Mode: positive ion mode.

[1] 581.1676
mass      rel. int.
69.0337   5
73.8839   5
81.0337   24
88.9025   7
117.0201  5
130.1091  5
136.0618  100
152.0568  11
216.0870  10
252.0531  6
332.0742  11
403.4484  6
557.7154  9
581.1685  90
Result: Small ions: 136.0618 C5H6N5+, 81.0337 C5H5O+, 69.0337 C4H5O+. Often a marker: 136.0618 (protonated adenine); isomers are possible. Retention time: 0.4 min.

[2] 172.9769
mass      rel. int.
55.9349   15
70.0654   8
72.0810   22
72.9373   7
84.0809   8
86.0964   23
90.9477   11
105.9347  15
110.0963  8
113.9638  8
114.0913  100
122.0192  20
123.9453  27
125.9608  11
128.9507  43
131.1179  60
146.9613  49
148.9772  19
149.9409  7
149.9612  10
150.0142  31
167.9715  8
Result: Reads as inorganic or metal-containing ion. Confidence 0.80. Retention time: 0.5 min.

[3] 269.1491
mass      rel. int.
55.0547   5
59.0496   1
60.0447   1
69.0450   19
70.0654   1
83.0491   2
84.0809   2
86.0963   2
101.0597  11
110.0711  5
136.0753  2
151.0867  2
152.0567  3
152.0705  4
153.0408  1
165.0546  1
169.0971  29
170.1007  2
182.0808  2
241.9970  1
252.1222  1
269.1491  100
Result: Tentative composition C13H21N2O4+. This spectrum alone may not be enough to confirm it. Confidence 0.80. Retention time: 0.5 min.
Peaks: 55.0547 C4H7+ | 60.0447 C2H6NO+ | 69.0450 C3H5N2+ | 70.0654 C4H8N+ loss of C9H13NO4 | 83.0491 C5H7O+ loss of C8H14N2O3 | 84.0809 C5H10N+ loss of C8H11NO4 | 86.0963 C5H12N+ loss of C8H9NO4 | 101.0597 C5H9O2+ loss of C8H12N2O2 | 136.0753 C8H10NO+ loss of C5H11NO3 | 151.0867 C8H11N2O+ loss of C5H10O3 | 152.0705 C8H10NO2+ loss of C5H11NO2 | 165.0546 C9H9O3+ loss of C4H12N2O | 169.0971 C8H13N2O2+ loss of C5H8O2 | 182.0808 C9H12NO3+ loss of C4H9NO | 269.1491 C13H21N2O4+ precursor

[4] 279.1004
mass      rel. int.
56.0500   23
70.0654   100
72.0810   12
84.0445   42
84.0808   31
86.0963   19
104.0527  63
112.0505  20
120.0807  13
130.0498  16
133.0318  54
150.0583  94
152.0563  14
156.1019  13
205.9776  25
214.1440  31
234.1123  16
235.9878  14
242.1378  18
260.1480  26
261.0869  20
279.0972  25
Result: [M+H]+ of C10H18N2O5S; probably gamma-Glutamylmethionine, CSCCC(NC(=O)CCC(N)C(=O)O)C(=O)O or a near isomer. Likely class: Carboxylic acids and derivatives. Confidence 0.90. Retention time: 0.5 min.
Chance of each structure for C10H18N2O5S [M+H]+: gamma-Glutamylmethionine, CSCCC(NC(=O)CCC(N)C(=O)O)C(=O)O: 48% | not listed: 52%
Peaks: 56.0500 C3H6N+ | 70.0654 C4H8N+ | 72.0810 C4H10N+ | 84.0445 C4H6NO+ loss of C6H13NO4S | 84.0808 C5H10N+ loss of C5H9NO5S | 86.0963 C5H12N+ loss of C5H7NO5S | 104.0527 C4H10NS+ loss of C6H9NO5 | 120.0807 C8H10N+ loss of C2H9NO5S | 130.0498 C5H8NO3+ loss of C5H11NO2S | 133.0318 C5H9O2S+ loss of C5H10N2O3 | 150.0583 C5H12NO2S+ loss of C5H7NO3 | 152.0563 C4H10NO5+ loss of C6H9NS | 156.1019 C8H14NO2+ loss of C2H5NO3S

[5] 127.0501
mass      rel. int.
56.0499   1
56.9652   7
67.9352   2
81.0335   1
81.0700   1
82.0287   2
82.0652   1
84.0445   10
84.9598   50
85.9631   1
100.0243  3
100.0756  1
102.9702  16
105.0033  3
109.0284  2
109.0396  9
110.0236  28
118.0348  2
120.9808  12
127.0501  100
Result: [M+H]+ of C5H6N2O2, probably Thymine, Cc1cnc(O)nc1O. Retention time: 0.5 min.

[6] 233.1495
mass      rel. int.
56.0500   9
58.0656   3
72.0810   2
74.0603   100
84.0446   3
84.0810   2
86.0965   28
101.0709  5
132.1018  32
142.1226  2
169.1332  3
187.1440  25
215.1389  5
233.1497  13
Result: Likely formula C10H20N2O4 ([M+H]+, ion C10H21N2O4+). Likely class: Carboxylic acids and derivatives. Confidence 0.99. Retention time: 0.5 min.
Chance of each structure for C10H20N2O4 [M+H]+: Threonylleucine, CC(C)CC(NC(=O)C(N)C(C)O)C(=O)O: 30% | Thr-Ile, CCC(C)C(NC(=O)C(N)C(C)O)C(=O)O: 10% | not listed: 60%
Peaks: 56.0500 C3H6N+ loss of C7H15NO4 | 74.0603 C3H8NO+ loss of C7H13NO3 | 86.0965 C5H12N+ loss of C5H9NO4 | 101.0709 C4H9N2O+ loss of C6H12O3 | 132.1018 C6H14NO2+ loss of C4H7NO2 | 187.1440 C9H19N2O2+ loss of CH2O2 | 215.1389 C10H19N2O3+ loss of H2O | 233.1497 C10H21N2O4+ precursor

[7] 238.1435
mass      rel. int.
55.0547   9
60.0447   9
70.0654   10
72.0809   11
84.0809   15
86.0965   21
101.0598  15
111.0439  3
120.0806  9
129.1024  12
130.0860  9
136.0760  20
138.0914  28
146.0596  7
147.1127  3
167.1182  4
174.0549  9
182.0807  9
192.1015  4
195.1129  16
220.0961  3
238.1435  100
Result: Tentative composition C13H20NO3+. Confidence 0.79. Retention time: 0.5 min.
Chance of each structure for C13H19NO3 [M+H]+: 7-Angelylretronecine, CC=C(C)C(=O)OC1CCN2CC=C(CO)C12: 14% | 9-Isosenecioylretronecine, C=C(C)CC(=O)OCC1=CCN2CCC(O)C12: 8% | CC=C(C)C(=O)OCC1=CCN2CC(O)CC12: 7% | not listed: 71%
Peaks: 55.0547 C4H7+ loss of C9H13NO3 | 60.0447 C2H6NO+ loss of C11H14O2 | 70.0654 C4H8N+ loss of C9H12O3 | 72.0809 C4H10N+ loss of C9H10O3 | 84.0809 C5H10N+ loss of C8H10O3 | 86.0965 C5H12N+ loss of C8H8O3 | 101.0598 C5H9O2+ loss of C8H11NO | 111.0439 C6H7O2+ loss of C7H13NO | 120.0806 C8H10N+ loss of C5H10O3 | 130.0860 C6H12NO2+ loss of C7H8O | 136.0760 C8H10NO+ loss of C5H10O2 | 138.0914 C8H12NO+ loss of C5H8O2 | 182.0807 C9H12NO3+ loss of C4H8 | 192.1015 C11H14NO2+ loss of C2H6O | 238.1435 C13H20NO3+ precursor

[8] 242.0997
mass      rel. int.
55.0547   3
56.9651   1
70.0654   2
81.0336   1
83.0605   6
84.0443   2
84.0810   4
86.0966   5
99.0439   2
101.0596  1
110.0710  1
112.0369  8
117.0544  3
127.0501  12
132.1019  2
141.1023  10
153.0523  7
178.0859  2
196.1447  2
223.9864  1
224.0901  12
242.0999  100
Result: [M+Na]+ of C9H17NO5, probably pantothenic acid, CC(C)(CO)C(O)C(=O)NCCC(=O)O. Confidence 0.73. Retention time: 0.5 min.
Chance of each structure for C9H17NO5 [M+Na]+: pantothenic acid, CC(C)(CO)C(O)C(=O)NCCC(=O)O: 73% | not listed: 27%
Peaks: 55.0547 C4H7+ loss of C5H10NNaO5 | 70.0654 C4H8N+ loss of C5H9NaO5 | 81.0336 C5H5O+ loss of C4H12NNaO4 | 84.0443 C4H6NO+ loss of C5H11NaO4 | 84.0810 C5H10N+ loss of C4H7NaO5 | 86.0966 C5H12N+ loss of C4H5NaO5 | 99.0439 C5H7O2+ loss of C4H10NNaO3 | 101.0596 C5H9O2+ loss of C4H8NNaO3 | 112.0369 C3H7NNaO2+ loss of C6H10O3 | 117.0544 C5H9O3+ loss of C4H8NNaO2 | 132.1019 C6H14NO2+ loss of C3H3NaO3 | 153.0523 C6H10NaO3+ loss of C3H7NO2 | 224.0901 C9H15NNaO4+ loss of H2O | 242.0999 C9H17NNaO5+ precursor

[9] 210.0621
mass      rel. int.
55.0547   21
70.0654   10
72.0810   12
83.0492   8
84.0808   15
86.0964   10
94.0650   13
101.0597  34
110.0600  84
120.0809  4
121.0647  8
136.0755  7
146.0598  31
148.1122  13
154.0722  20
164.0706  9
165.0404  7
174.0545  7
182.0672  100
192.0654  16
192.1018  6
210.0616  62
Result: Tentative composition C7H8N5O3+. This ion alone may not settle the call. Confidence 0.54. Retention time: 0.5 min.
Peaks: 55.0547 C4H7+ loss of C3HN5O3 | 70.0654 C4H8N+ loss of C3N4O3 | 154.0722 C5H8N5O+ loss of C2O2 | 165.0404 C6H5N4O2+ loss of CH3NO | 182.0672 C6H8N5O2+ loss of CO | 210.0616 C7H8N5O3+ precursor

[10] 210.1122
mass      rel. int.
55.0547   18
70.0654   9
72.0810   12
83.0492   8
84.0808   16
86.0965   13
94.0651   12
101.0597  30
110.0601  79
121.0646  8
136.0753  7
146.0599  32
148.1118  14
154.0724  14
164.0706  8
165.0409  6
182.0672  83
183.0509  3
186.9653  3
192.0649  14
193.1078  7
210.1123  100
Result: Likely formula C11H15NO3 ([M+H]+, ion C11H16NO3+). Confidence 0.75. Retention time: 0.5 min.
Peaks: 55.0547 C4H7+ loss of C7H9NO3 | 70.0654 C4H8N+ loss of C7H8O3 | 72.0810 C4H10N+ loss of C7H6O3 | 83.0492 C5H7O+ loss of C6H9NO2 | 84.0808 C5H10N+ loss of C6H6O3 | 86.0965 C5H12N+ loss of C6H4O3 | 94.0651 C6H8N+ loss of C5H8O3 | 101.0597 C5H9O2+ loss of C6H7NO | 110.0601 C6H8NO+ loss of C5H8O2 | 121.0646 C8H9O+ loss of C3H7NO2 | 136.0753 C8H10NO+ loss of C3H6O2 | 146.0599 C9H8NO+ loss of C2H8O2 | 148.1118 C10H14N+ loss of CH2O3 | 164.0706 C9H10NO2+ loss of C2H6O | 210.1123 C11H16NO3+ precursor

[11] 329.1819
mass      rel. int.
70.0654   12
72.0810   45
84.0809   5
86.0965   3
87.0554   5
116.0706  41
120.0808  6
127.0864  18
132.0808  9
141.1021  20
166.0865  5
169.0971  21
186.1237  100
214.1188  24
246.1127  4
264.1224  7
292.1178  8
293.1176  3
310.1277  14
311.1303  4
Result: [M+H]+ of C14H24N4O5; a weak lead is Asn-Val-Pro, CC(C)C(NC(=O)C(N)CC(N)=O)C(=O)N1CCCC1C(=O)O or something close to it. Likely class: Carboxylic acids and derivatives. Confidence 0.60. Retention time: 0.5 min.
Chance of each structure for C14H24N4O5 [M+H]+: Asn-Val-Pro, CC(C)C(NC(=O)C(N)CC(N)=O)C(=O)N1CCCC1C(=O)O: 60% | not listed: 40%
Peaks: 70.0654 C4H8N+ | 72.0810 C4H10N+ | 84.0809 C5H10N+ | 87.0554 C3H7N2O+ | 116.0706 C5H10NO2+ | 120.0808 C8H10N+ | 127.0864 C6H11N2O+ | 132.0808 C9H10N+ loss of C5H15N3O5 | 141.1021 C7H13N2O+ loss of C7H12N2O4 | 166.0865 C9H12NO2+ loss of C5H13N3O3 | 169.0971 C8H13N2O2+ loss of C6H12N2O3 | 186.1237 C8H16N3O2+ loss of C6H9NO3 | 214.1188 C9H16N3O3+ loss of C5H9NO2

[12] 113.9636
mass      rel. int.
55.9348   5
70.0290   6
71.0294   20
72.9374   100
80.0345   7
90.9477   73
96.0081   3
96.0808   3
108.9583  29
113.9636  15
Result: Likely iron adduct ion: FeC2H4NO+. Confidence 0.97. Retention time: 0.6 min.

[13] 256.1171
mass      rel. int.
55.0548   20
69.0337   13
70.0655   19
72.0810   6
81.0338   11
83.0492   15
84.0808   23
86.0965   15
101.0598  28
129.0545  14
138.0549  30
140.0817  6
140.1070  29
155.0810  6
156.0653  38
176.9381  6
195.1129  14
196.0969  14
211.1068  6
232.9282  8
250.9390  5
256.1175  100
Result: Losses from the precursor: C2H4O2 to 196.0969. Formula candidates: C12H18NO5+ 0.62. Under C12H18NO5+: fragment formulas: 196.0969 C10H14NO3+, 156.0653 C7H10NO3+, 140.1070 C8H14NO+, 138.0549 C7H8NO2+, 129.0545 C6H9O3+, 101.0598 C5H9O2+, 86.0965 C5H12N+, 84.0808 C5H10N+, 83.0492 C5H7O+, 81.0338 C5H5O+, 72.0810 C4H10N+, 70.0655 C4H8N+, 69.0337 C4H5O+, 55.0548 C4H7+. Retention time: 0.6 min.

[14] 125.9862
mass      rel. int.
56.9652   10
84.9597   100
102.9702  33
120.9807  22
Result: Likely calcium adduct ion: CaC3H4NO2+. Confidence 0.65. Retention time: 0.6 min.

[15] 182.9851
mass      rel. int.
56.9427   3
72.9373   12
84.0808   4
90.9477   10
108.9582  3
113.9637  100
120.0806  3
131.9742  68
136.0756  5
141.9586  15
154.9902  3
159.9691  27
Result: Reads as inorganic or metal-containing ion. Confidence 0.80. Retention time: 0.6 min.

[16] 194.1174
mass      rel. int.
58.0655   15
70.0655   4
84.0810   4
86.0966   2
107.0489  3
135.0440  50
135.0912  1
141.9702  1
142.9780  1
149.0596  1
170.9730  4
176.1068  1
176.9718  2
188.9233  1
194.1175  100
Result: Tentatively (4-carboxyphenyl)methyl-trimethylazanium, C[N+](C)(C)Cc1ccc(C(=O)O)cc1 (C11H16NO2, [M]+). Confidence 0.55. Retention time: 0.6 min.
Chance of each structure for C11H16NO2 [M]+: (4-carboxyphenyl)methyl-trimethylazanium, C[N+](C)(C)Cc1ccc(C(=O)O)cc1: 55% | (3-carboxyphenyl)methyl-trimethylazanium, C[N+](C)(C)Cc1cccc(C(=O)O)c1: 6% | not listed: 39%
Peaks: 58.0655 C3H8N+ loss of C8H8O2 | 70.0655 C4H8N+ loss of C7H8O2 | 84.0810 C5H10N+ loss of C6H6O2 | 107.0489 C7H7O+ loss of C4H9NO | 135.0440 C8H7O2+ loss of C3H9N | 194.1175 C11H16NO2+ precursor

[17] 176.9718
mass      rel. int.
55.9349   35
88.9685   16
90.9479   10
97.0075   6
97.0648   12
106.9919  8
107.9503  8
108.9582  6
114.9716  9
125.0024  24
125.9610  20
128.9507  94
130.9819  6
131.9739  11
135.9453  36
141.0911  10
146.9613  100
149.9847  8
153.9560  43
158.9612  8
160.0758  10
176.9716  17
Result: Reads as inorganic or metal-containing ion. Confidence 0.80. Retention time: 0.6 min.

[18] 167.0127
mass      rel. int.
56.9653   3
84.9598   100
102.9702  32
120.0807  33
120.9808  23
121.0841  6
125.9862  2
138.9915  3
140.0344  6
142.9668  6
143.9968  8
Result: Likely calcium adduct ion: CaC5H7N2O2+. Confidence 0.86. Retention time: 0.6 min.

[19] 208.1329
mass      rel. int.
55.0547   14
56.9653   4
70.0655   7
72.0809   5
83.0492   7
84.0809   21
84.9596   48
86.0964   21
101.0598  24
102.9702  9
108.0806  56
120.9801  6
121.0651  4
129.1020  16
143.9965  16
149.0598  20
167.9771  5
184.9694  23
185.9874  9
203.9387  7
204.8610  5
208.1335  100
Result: Tentative composition C12H18NO2+. Confidence 0.76. Retention time: 0.6 min.
Peaks: 55.0547 C4H7+ loss of C8H11NO2 | 70.0655 C4H8N+ loss of C8H10O2 | 72.0809 C4H10N+ loss of C8H8O2 | 83.0492 C5H7O+ loss of C7H11NO | 84.0809 C5H10N+ loss of C7H8O2 | 86.0964 C5H12N+ loss of C7H6O2 | 101.0598 C5H9O2+ loss of C7H9N | 108.0806 C7H10N+ loss of C5H8O2 | 121.0651 C8H9O+ loss of C4H9NO | 149.0598 C9H9O2+ loss of C3H9N | 208.1335 C12H18NO2+ precursor

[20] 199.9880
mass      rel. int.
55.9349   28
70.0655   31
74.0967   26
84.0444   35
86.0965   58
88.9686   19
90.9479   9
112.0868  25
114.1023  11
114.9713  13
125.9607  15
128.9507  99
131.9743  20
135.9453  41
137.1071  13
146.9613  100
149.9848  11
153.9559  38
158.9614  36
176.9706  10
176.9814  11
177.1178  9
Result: Reads as inorganic or metal-containing ion. Confidence 0.80. Retention time: 0.6 min.

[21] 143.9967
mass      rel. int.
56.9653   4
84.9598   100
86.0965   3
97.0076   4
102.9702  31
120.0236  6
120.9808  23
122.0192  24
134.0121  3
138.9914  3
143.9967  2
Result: Reads as inorganic or metal-containing ion. Confidence 0.80. Retention time: 0.6 min.

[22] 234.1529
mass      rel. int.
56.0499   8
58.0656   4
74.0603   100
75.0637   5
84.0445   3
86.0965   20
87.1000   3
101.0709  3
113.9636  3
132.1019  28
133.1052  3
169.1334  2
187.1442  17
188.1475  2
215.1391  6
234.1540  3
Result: [M+H]+ of C10H20N2O4; a weak lead is Ile-Thr, CCC(C)C(N)C(=O)NC(C(=O)O)C(C)O or something close to it. Likely class: Carboxylic acids and derivatives. The selected precursor is its M+1 isotope peak. Confidence 0.50. Retention time: 0.6 min.

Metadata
Source: Rattus norvegicus
Instrument: maXis
Sample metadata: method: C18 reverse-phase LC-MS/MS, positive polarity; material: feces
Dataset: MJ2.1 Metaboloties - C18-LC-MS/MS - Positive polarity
Keywords: MJ2.1 metabolites
MassIVE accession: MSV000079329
